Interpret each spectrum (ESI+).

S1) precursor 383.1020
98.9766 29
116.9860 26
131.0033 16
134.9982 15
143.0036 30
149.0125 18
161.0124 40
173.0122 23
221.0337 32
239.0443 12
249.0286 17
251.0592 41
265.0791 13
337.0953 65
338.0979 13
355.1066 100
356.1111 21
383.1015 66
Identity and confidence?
Losses from the precursor: CO to 355.1066, CH2O2 to 337.0953, C5H8O4 to 251.0592. Formula candidates: C15H19N4O6S+ (88% of fragment height). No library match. RT = 3.4 min

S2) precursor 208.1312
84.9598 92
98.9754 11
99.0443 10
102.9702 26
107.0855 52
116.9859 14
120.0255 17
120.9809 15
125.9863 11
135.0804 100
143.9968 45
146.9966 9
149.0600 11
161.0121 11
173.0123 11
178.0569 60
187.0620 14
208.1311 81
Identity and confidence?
The ion is C10H19NNaO2+. Another ion of the same compound would help confirm this. Much of the strong signal is not assigned to this ion. RT = 3.3 min

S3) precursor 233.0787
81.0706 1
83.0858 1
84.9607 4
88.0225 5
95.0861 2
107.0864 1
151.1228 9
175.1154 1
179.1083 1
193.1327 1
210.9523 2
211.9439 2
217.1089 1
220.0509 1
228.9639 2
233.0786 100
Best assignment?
Tentative composition C11H14NaO4+. This scan alone may not settle the call. RT = 3.5 min

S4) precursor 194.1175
89.0598 14
93.0699 3 C7H9+
107.0506 3
107.0868 2
113.9637 5
131.9759 4
133.0860 3
135.0440 48 C8H7O2+
136.0493 5
138.0661 24
149.0619 2
170.9757 2
194.1173 100 C11H16NO2+ precursor
Best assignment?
The ion is C11H16NO2+. This scan alone may not settle the call. (p = 0.98). RT = 3.3 min

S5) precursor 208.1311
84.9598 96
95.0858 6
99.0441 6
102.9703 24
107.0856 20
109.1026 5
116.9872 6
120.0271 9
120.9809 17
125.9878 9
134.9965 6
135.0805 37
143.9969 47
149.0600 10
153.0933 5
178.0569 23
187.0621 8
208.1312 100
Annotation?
The ion is C10H19NNaO2+. Another ion of the same compound would help confirm this. Much of the strong signal is not assigned to this ion. RT = 3.5 min

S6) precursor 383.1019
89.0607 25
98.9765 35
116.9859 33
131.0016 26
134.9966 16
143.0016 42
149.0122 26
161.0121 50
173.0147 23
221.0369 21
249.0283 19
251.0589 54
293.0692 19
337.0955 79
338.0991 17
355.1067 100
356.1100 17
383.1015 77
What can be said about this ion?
Losses from the precursor: CO to 355.1067, CH2O2 to 337.0955, C5H8O4 to 251.0589. By mass alone: 89.0607 C4H9O2+. Commonly read as 89.0607 (polyethylene glycol unit), though other structures fit. Formula candidates: C15H19N4O6S+ (92% of fragment height). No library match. RT = 3.3 min

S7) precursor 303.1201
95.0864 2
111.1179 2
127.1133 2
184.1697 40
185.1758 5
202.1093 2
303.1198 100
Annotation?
The ion is C15H20NaO5+. Another ion of the same compound would help confirm this. RT = 3.4 min

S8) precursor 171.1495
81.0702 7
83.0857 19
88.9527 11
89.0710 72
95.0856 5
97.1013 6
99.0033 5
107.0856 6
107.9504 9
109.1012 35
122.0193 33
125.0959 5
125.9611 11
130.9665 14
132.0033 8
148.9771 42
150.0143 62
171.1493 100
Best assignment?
Tentative composition C9H19N2O+. RT = 3.4 min

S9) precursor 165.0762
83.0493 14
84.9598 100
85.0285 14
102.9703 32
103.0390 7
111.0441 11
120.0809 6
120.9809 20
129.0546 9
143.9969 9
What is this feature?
C6H13O5+; most likely C6H12O5 as [M+H]+. No structure assigned. Much of the strong signal is not assigned to this ion. RT = 3.5 min

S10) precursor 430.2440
81.0700 7 C6H9+
84.0817 5 C5H10N+ tetrahydropyridinium (piperidine type)
99.0451 5
102.0915 6 C5H12NO+
115.0391 9 C5H7O3+ (piece *C(=O)CCC(=O)OC)
123.1169 21
159.0653 25 C7H11O4+ (piece *CCOC(=O)CCC(=O)OC)
176.0942 4
216.1233 100 C10H18NO4+
217.1267 11
430.2439 37 C21H36NO8+ precursor
Which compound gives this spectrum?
Likely COC(=O)CCC(=O)OCCN1C(C)(C)CC(OC(=O)CCC(=O)OC)CC1(C)C (C21H35NO8, [M+H]+). Class: Carboxylic acids and derivatives. (p = 0.78). RT = 3.4 min.
Candidates for C21H35NO8 [M+H]+, with the chance of each: COC(=O)CCC(=O)OCCN1C(C)(C)CC(OC(=O)CCC(=O)OC)CC1(C)C: 78%; something else: 22%

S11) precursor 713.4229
81.0706 4 C6H9+
84.0809 30 C5H10N+
115.0400 5
123.1170 30
159.0658 24 C7H11O4+
166.1609 10
202.1098 12 C12H14N2O+•
216.1232 100 C10H18NO4+
217.1282 7
285.1837 14 C19H25O2+
298.2010 47 C16H28NO4+
499.3111 13 C23H47O11+
500.3120 4
713.4219 48 C36H61N2O12+ precursor
Annotation?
Tentative composition C36H61N2O12+. (p = 0.67). RT = 3.4 min

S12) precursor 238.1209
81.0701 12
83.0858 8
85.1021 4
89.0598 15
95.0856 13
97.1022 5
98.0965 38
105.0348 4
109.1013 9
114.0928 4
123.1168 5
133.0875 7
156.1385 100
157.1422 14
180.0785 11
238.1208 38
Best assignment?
By mass alone: 109.1013 C8H13+, 98.0965 C6H12N+, 95.0856 C7H11+, 89.0598 C4H9O2+, 83.0858 C6H11+, 81.0701 C6H9+. Commonly read as 89.0598 (polyethylene glycol unit), though other structures fit. Formula candidates: C9H21NO4P+ (78% of fragment height). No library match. RT = 3.4 min

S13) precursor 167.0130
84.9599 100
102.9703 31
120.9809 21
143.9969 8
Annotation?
Likely inorganic or metal-containing ion. (p = 0.80). RT = 3.4 min

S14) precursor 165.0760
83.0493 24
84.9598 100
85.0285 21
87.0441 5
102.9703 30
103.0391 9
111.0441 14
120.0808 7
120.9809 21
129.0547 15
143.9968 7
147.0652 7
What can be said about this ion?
C6H13O5+; most likely C6H12O5 as [M+H]+. No structure assigned. Much of the strong signal is not assigned to this ion. RT = 3.3 min

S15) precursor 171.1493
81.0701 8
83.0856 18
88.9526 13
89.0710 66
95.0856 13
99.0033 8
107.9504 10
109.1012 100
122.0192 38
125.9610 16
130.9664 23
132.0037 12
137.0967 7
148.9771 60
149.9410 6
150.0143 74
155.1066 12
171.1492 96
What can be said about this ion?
Tentative composition C9H19N2O+. RT = 3.2 min

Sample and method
Organisms in the study include: Homo sapiens, Propionibacterium acnes
Mass spectrometer: Q Exactive
Preparation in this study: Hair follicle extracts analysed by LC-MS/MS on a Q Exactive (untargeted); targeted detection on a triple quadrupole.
Data set: hair follicles propimycin detection
Repository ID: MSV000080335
